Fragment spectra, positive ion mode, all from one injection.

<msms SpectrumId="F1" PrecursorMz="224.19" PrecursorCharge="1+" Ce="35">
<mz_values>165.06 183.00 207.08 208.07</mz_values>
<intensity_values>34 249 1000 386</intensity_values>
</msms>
Tentative composition C10H26NO4+. Another ion of the same compound would help confirm this. tR 27.1 min.

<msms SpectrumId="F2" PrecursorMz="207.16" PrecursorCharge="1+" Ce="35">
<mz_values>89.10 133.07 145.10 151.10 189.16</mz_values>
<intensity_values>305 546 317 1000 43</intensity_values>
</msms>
Tentative composition C10H23O4+. This scan alone may not settle the call. tR 27.2 min.

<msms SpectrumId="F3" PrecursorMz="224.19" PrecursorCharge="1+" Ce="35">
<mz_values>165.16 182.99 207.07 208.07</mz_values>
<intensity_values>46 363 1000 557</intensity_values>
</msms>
Tentative composition C10H26NO4+. Another ion of the same compound would help confirm this. tR 27.2 min.

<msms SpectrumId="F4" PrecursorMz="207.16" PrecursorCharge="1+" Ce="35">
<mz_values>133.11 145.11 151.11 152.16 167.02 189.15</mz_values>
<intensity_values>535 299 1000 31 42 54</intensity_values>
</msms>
Tentative composition C10H23O4+. This scan alone may not settle the call. tR 27.2 min.

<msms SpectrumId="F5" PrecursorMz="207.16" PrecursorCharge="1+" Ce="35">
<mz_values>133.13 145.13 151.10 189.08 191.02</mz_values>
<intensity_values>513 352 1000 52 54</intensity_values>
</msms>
Tentative composition C10H23O4+. This scan alone may not settle the call. tR 27.3 min.
Candidates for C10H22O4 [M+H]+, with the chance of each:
  0.07 Triethylene glycol monobutyl ether, CCCCOCCOCCOCCO
  0.03 1-tert-butylperoxy-3-propoxypropan-2-ol, CCCOCC(O)COOC(C)(C)C
  0.90 not listed

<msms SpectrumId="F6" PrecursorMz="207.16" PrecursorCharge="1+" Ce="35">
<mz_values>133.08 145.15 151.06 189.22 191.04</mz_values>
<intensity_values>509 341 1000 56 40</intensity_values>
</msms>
Tentative composition C10H23O4+. This scan alone may not settle the call. tR 27.3 min.

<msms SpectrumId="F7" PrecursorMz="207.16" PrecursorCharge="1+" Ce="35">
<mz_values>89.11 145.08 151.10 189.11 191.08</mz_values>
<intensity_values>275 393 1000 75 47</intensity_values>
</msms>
Tentative composition C10H23O4+. This scan alone may not settle the call. tR 27.4 min.

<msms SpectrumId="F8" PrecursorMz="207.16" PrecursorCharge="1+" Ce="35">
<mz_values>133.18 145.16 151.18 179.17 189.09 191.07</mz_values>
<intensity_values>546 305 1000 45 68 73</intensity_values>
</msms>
Tentative composition C10H23O4+. This scan alone may not settle the call. tR 27.4 min.

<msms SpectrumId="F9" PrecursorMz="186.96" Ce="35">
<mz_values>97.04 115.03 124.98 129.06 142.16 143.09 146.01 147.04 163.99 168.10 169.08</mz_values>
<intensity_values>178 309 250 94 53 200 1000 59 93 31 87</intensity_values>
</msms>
Reads as inorganic or metal-containing ion. This scan alone may not settle the call. tR 27.5 min.

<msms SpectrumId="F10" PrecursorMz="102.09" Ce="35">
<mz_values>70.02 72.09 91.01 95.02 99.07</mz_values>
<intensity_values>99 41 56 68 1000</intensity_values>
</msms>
The ion is C5H12NO+. This scan alone may not settle the call. tR 27.6 min.

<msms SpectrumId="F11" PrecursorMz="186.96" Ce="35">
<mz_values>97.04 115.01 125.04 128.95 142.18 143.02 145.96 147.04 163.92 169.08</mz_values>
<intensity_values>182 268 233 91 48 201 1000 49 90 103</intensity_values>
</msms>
Reads as inorganic or metal-containing ion. This scan alone may not settle the call. tR 27.6 min.

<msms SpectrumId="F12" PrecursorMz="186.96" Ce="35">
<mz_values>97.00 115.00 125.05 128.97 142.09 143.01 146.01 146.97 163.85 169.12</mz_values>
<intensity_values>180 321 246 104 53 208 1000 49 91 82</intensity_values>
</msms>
Reads as inorganic or metal-containing ion. This scan alone may not settle the call. tR 27.6 min.

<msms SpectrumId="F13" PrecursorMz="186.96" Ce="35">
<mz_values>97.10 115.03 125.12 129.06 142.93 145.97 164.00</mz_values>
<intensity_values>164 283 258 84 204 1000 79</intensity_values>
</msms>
Reads as inorganic or metal-containing ion. This scan alone may not settle the call. tR 27.7 min.

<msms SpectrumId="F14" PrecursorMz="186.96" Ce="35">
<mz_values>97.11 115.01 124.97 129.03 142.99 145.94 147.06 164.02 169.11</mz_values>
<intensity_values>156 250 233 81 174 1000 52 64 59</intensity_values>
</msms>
Reads as inorganic or metal-containing ion. This scan alone may not settle the call. tR 27.7 min.

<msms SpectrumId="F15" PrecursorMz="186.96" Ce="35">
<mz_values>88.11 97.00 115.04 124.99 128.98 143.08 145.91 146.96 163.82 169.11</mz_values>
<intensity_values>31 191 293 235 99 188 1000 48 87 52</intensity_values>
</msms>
Reads as inorganic or metal-containing ion. This scan alone may not settle the call. tR 27.8 min.

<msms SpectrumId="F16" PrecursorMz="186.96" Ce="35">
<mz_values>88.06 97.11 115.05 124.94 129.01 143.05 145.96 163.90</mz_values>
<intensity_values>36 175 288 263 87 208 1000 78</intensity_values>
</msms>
Reads as inorganic or metal-containing ion. This scan alone may not settle the call. tR 27.8 min.

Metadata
Listed for the study as a whole: Physcomitrium patens, blank sample
Mass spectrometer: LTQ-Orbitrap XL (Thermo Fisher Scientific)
This injection: tissue: gametophore; strain: Gransden; organism: Physcomitrium patens; treatment: 18O treatment
Title: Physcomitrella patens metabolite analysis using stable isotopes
